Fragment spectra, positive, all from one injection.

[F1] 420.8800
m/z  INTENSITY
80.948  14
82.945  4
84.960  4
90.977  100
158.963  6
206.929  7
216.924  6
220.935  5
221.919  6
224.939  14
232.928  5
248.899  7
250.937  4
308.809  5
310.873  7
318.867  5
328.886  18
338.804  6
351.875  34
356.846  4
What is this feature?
Likely inorganic or metal-containing ion. tR 13.1 min.

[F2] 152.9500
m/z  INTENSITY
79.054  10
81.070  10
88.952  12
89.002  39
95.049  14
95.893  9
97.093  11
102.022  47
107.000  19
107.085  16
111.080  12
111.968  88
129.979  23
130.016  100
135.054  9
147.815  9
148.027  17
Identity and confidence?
Not annotated. tR 14.7 min.

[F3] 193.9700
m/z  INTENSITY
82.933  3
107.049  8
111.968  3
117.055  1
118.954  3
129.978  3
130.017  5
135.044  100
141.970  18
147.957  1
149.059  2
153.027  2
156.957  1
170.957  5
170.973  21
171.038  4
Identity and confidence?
Likely inorganic or metal-containing ion. tR 13.6 min.

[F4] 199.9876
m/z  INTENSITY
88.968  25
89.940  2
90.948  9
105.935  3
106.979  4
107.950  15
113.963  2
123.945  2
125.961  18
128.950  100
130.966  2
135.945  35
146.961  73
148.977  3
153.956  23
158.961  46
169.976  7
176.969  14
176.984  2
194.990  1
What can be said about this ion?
Likely inorganic or metal-containing ion. tR 14.3 min.

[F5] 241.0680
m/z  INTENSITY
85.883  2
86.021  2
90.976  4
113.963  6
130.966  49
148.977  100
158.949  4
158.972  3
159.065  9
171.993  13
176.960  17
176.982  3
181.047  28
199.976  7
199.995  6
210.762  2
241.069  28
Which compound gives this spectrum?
Composition C9H14NaO6+; not identified further. A better scan would help confirm this. Much of the strong signal is not assigned to this ion. tR 13.5 min.

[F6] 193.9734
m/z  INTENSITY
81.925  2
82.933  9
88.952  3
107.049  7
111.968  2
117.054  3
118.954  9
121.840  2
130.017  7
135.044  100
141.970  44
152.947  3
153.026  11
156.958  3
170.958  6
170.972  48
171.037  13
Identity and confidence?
Likely inorganic or metal-containing ion. tR 13.9 min.

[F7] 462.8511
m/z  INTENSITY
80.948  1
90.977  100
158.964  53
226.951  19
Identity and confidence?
Likely salt cluster ion: C4H8O10Cl2Na6K+. tR 13.1 min.
